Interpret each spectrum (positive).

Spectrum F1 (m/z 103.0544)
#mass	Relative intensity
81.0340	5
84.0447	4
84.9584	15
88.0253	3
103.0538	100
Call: Tentative composition C8H7+. Possibly formed in the source. It comes off at 1.0 min.

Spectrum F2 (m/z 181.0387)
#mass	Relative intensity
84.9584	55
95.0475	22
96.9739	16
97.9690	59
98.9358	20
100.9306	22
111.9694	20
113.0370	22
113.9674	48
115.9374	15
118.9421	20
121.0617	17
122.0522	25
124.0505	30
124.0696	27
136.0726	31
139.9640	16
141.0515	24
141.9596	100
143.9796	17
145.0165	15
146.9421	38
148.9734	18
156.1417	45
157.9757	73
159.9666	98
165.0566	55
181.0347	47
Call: Reads as inorganic or metal-containing ion. It comes off at 1.0 min.

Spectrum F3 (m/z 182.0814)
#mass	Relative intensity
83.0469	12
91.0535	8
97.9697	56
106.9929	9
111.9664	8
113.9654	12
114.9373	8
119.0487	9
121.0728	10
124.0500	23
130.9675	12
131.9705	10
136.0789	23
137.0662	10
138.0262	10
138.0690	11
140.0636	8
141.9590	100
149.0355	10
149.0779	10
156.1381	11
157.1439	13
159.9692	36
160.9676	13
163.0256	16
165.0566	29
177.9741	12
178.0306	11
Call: Tentative composition C9H12NO3+. Much of the strong signal is not assigned to this ion. It comes off at 1.0 min.

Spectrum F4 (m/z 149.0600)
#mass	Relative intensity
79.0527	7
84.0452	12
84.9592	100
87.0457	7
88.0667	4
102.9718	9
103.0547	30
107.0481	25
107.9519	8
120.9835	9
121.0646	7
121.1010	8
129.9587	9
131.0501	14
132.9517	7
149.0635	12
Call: Composition C9H9O2+; not identified further. This scan alone may not settle the call. It comes off at 1.1 min.

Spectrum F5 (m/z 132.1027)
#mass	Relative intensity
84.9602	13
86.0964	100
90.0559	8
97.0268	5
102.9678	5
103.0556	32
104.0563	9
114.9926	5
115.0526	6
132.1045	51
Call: Mass differences fit CH2O2 to 86.0964. By mass alone: 86.0964 C5H12N+. Possible markers: 86.0964 (leucine or isoleucine immonium). Formula: undetermined. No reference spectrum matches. It comes off at 1.1 min.

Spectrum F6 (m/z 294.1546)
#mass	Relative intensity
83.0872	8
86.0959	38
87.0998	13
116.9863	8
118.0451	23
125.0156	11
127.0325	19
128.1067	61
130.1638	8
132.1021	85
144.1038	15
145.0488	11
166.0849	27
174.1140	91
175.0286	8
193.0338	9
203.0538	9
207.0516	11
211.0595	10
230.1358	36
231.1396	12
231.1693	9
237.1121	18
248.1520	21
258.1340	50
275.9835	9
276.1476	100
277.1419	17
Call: Composition C12H24NO7+; not identified further. This scan alone may not settle the call. It comes off at 1.2 min.

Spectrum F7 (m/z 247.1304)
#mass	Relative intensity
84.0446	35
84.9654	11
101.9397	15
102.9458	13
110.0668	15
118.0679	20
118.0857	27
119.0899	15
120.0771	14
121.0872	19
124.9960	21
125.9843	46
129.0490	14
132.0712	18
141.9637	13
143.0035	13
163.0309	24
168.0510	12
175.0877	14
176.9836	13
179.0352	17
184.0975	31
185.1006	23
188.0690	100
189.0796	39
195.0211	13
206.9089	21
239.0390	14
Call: By mass alone: 84.0446 C4H6NO+. Possible markers: 84.0446 (glutamate or glutamine fragment). Formula: undetermined. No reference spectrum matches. It comes off at 1.2 min.

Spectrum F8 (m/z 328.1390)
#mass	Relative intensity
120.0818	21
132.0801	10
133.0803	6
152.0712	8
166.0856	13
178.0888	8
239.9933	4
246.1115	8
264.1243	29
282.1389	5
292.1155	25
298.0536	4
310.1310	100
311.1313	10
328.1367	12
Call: Composition C15H22NO7+; not identified further. This scan alone may not settle the call. It comes off at 1.3 min.

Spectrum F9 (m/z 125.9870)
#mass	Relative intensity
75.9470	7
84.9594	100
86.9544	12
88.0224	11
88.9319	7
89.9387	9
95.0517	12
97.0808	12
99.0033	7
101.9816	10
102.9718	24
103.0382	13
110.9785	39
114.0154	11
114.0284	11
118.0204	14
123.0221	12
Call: Reads as inorganic or metal-containing ion. This scan alone may not settle the call. It comes off at 1.3 min.

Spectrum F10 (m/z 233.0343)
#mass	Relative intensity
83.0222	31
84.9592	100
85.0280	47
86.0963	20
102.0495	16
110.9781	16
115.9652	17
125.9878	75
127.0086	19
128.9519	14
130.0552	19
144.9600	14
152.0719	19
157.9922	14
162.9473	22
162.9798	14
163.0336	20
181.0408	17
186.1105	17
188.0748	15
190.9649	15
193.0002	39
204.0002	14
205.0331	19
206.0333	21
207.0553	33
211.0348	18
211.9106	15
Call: Formula: undetermined. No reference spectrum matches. It comes off at 1.5 min.

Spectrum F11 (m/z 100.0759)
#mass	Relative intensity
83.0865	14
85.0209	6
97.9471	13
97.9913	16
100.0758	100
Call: Tentative composition C5H10NO+. It comes off at 1.5 min.

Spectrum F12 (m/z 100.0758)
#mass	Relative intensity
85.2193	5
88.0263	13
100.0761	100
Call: Tentative composition C5H10NO+. This scan alone may not settle the call. It comes off at 1.5 min.

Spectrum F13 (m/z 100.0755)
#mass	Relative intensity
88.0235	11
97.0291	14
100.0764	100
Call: Tentative composition C5H10NO+. It comes off at 1.6 min.

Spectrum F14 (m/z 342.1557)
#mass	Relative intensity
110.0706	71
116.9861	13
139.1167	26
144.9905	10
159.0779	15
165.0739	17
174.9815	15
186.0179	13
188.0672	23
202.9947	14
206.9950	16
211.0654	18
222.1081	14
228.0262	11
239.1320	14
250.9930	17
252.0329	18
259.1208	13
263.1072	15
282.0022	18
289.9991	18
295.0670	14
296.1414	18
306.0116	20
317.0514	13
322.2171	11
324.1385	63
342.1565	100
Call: Composition C17H20N5O3+; not identified further. This scan alone may not settle the call. Much of the strong signal is not assigned to this ion. It comes off at 1.7 min.

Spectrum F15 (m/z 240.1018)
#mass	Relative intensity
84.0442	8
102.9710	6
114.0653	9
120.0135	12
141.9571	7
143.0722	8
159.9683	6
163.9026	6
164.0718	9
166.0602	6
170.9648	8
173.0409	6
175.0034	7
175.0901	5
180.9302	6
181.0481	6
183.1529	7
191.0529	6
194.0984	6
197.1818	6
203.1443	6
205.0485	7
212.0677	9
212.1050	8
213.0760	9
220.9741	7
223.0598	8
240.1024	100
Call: Tentative composition C15H14NO2+. This spectrum alone may not be enough to confirm it. It comes off at 1.7 min.

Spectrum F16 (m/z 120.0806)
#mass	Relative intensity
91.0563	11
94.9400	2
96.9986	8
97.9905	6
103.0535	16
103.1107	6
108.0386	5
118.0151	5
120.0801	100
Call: Tentative composition C8H10N+. This scan alone may not settle the call. It comes off at 1.8 min.

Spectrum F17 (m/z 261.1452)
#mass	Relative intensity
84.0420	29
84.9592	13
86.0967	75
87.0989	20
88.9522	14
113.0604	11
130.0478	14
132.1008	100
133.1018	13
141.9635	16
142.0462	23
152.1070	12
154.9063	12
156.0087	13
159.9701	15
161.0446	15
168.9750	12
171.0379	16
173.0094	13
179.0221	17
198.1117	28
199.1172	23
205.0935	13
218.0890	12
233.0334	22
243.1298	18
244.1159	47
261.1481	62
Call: By mass alone: 161.0446 C6H9O5+, 152.1070 C9H14NO+, 113.0604 C6H9O2+, 86.0967 C5H12N+. Possible markers: 86.0967 (leucine or isoleucine immonium). Formula: undetermined. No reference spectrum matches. It comes off at 1.8 min.

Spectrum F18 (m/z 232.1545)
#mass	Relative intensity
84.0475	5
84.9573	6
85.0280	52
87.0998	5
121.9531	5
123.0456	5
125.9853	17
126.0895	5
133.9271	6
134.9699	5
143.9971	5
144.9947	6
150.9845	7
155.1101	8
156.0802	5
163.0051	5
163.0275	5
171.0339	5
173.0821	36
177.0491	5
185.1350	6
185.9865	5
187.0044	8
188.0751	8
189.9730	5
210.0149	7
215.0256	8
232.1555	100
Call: Composition C11H22NO4+; not identified further. It comes off at 1.8 min.

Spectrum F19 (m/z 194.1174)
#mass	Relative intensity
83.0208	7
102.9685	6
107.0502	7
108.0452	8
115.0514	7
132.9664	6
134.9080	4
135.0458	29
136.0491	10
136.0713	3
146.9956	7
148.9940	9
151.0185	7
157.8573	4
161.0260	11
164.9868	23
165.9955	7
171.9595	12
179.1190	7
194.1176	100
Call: Tentative composition C11H16NO2+. This scan alone may not settle the call. It comes off at 1.8 min.

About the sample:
Organism: Homo sapiens
MS platform: maXis 4G
Preparation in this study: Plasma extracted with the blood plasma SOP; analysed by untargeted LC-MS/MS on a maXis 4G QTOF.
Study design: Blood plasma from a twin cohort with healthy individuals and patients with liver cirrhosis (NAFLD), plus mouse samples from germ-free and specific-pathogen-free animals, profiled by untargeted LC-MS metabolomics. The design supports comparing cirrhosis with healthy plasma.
Clinical group: healthy
Material: blood plasma
Study: Nobel twin study blood plasma
